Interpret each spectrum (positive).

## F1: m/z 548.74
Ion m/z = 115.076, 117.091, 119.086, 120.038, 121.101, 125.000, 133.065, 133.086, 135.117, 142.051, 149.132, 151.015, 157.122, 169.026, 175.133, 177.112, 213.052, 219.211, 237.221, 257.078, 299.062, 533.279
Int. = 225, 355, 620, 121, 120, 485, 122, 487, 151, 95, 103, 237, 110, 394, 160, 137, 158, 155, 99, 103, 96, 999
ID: By mass alone: 142.051 C6H8NO3+, 135.117 C10H15+, 121.101 C9H13+, 119.086 C9H11+, 117.091 C6H13O2+, 115.076 C6H11O2+. RT = 2246 s

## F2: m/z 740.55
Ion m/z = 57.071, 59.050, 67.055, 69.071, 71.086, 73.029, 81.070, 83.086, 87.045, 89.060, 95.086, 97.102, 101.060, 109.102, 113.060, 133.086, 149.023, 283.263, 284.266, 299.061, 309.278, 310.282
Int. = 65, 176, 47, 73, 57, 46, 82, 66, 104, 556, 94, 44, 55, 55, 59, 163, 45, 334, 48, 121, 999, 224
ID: By mass alone: 113.060 C6H9O2+, 109.102 C8H13+, 101.060 C5H9O2+, 95.086 C7H11+, 89.060 C4H9O2+, 87.045 C4H7O2+, 83.086 C6H11+, 81.070 C6H9+, 71.086 C5H11+, 69.071 C5H9+, 59.050 C3H7O+, 57.071 C4H9+. Commonly read as 89.060 (polyethylene glycol unit), though other structures fit. RT = 2246 s

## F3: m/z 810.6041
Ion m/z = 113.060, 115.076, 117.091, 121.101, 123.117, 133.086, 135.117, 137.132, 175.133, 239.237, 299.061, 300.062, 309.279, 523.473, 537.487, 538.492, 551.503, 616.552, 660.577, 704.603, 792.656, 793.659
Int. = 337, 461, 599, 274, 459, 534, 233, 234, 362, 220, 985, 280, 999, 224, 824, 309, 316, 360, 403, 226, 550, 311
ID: By mass alone: 137.132 C10H17+, 135.117 C10H15+, 123.117 C9H15+, 121.101 C9H13+, 117.091 C6H13O2+, 115.076 C6H11O2+, 113.060 C6H9O2+. RT = 2246 s

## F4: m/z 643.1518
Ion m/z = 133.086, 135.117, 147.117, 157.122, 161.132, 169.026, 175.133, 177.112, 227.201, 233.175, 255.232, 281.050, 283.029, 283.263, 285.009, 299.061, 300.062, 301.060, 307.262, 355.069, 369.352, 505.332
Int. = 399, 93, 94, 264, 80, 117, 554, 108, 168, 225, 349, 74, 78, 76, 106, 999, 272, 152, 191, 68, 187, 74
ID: By mass alone: 147.117 C11H15+. RT = 2246 s

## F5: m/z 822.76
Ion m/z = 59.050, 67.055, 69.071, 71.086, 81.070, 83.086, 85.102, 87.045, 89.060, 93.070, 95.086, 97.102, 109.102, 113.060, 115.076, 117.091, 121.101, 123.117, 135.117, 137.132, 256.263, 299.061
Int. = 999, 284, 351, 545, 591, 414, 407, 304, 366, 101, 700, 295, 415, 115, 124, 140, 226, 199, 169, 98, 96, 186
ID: By mass alone: 137.132 C10H17+, 135.117 C10H15+, 123.117 C9H15+, 121.101 C9H13+, 117.091 C6H13O2+, 115.076 C6H11O2+, 113.060 C6H9O2+, 109.102 C8H13+, 97.102 C7H13+, 95.086 C7H11+, 93.070 C7H9+, 89.060 C4H9O2+, 87.045 C4H7O2+, 85.102 C6H13+, 83.086 C6H11+, 81.070 C6H9+, 71.086 C5H11+, 69.071 C5H9+, 67.055 C5H7+, 59.050 C3H7O+. Commonly read as 89.060 (polyethylene glycol unit), though other structures fit. RT = 2247 s

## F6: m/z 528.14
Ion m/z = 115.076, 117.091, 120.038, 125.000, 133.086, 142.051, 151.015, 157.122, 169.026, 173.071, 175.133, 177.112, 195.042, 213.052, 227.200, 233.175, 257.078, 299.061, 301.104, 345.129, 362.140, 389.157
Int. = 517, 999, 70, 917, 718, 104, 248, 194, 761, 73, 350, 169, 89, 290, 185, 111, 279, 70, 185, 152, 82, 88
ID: By mass alone: 142.051 C6H8NO3+, 117.091 C6H13O2+, 115.076 C6H11O2+. RT = 2247 s

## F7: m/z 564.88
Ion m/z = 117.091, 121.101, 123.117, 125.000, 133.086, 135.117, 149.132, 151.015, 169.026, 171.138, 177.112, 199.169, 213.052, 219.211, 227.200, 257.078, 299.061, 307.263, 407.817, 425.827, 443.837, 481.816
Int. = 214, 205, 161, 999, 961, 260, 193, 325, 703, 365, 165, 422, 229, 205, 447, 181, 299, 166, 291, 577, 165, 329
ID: By mass alone: 149.132 C11H17+, 135.117 C10H15+, 123.117 C9H15+, 121.101 C9H13+, 117.091 C6H13O2+. RT = 2248 s

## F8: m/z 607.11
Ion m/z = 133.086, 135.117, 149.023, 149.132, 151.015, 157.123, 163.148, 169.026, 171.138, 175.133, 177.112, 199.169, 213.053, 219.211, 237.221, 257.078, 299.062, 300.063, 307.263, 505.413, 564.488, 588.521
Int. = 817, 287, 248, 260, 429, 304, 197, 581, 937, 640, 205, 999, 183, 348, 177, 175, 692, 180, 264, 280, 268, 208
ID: By mass alone: 163.148 C12H19+, 149.132 C11H17+, 135.117 C10H15+. RT = 2248 s

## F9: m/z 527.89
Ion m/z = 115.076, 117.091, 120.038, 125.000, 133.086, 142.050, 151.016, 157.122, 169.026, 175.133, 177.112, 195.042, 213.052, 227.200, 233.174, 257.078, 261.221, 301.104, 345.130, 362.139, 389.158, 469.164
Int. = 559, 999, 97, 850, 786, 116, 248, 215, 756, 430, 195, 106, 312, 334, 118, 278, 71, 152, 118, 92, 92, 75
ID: By mass alone: 142.050 C6H8NO3+, 117.091 C6H13O2+, 115.076 C6H11O2+. RT = 2250 s

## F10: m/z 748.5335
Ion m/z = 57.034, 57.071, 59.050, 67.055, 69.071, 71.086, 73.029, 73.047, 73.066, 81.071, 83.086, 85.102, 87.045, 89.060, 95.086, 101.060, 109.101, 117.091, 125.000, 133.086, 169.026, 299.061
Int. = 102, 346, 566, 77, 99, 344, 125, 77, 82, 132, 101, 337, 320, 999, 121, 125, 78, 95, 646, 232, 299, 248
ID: By mass alone: 109.101 C8H13+, 101.060 C5H9O2+, 95.086 C7H11+, 89.060 C4H9O2+, 87.045 C4H7O2+, 85.102 C6H13+, 83.086 C6H11+, 81.071 C6H9+, 73.066 C4H9O+, 73.029 C3H5O2+, 71.086 C5H11+, 69.071 C5H9+, 67.055 C5H7+, 59.050 C3H7O+, 57.071 C4H9+, 57.034 C3H5O+. Commonly read as 89.060 (polyethylene glycol unit), though other structures fit. RT = 2251 s

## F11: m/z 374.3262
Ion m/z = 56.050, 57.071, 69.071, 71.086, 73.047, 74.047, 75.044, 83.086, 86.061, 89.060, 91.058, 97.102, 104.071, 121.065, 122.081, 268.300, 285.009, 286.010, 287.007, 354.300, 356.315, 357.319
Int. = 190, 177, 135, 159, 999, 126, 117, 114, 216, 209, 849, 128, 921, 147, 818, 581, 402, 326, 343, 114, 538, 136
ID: By mass alone: 122.081 C4H12NO3+, 104.071 C4H10NO2+, 97.102 C7H13+, 89.060 C4H9O2+, 86.061 C4H8NO+, 83.086 C6H11+, 75.044 C3H7O2+, 71.086 C5H11+, 69.071 C5H9+, 57.071 C4H9+, 56.050 C3H6N+. Commonly read as 89.060 (polyethylene glycol unit), though other structures fit. RT = 2251 s

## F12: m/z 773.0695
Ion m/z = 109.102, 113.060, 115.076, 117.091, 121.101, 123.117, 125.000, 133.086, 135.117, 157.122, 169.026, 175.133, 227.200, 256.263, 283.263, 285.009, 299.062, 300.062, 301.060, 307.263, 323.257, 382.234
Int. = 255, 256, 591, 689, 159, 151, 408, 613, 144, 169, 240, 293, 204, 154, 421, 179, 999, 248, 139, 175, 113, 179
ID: By mass alone: 135.117 C10H15+, 123.117 C9H15+, 121.101 C9H13+, 117.091 C6H13O2+, 115.076 C6H11O2+, 113.060 C6H9O2+, 109.102 C8H13+. RT = 2252 s

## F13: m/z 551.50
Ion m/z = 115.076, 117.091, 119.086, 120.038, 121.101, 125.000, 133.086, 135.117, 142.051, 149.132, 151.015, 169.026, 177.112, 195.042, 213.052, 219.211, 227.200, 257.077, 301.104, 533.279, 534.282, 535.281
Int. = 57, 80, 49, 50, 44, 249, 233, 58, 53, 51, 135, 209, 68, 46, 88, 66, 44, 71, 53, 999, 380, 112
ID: By mass alone: 149.132 C11H17+, 142.051 C6H8NO3+, 135.117 C10H15+, 117.091 C6H13O2+, 115.076 C6H11O2+. RT = 2252 s

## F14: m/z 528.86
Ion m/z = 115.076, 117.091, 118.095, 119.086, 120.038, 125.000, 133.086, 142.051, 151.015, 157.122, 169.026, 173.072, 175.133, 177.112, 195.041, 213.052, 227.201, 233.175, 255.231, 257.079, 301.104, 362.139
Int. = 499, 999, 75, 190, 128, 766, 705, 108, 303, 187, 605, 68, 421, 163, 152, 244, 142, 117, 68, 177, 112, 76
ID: By mass alone: 142.051 C6H8NO3+, 119.086 C9H11+, 117.091 C6H13O2+, 115.076 C6H11O2+. RT = 2254 s

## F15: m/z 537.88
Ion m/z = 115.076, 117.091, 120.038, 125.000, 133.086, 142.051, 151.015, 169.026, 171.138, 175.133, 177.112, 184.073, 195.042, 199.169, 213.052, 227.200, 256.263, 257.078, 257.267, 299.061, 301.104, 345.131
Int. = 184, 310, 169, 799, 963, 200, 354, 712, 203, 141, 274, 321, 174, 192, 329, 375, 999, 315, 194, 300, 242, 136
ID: By mass alone: 142.051 C6H8NO3+, 117.091 C6H13O2+, 115.076 C6H11O2+. RT = 2255 s

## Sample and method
Sample origin: Theonella swinhoei
Mass spectrometer: Q Exactive
Preparation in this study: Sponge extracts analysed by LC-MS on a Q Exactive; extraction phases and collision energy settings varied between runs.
Project: Theonella swinhoei (white chemotype)
Repository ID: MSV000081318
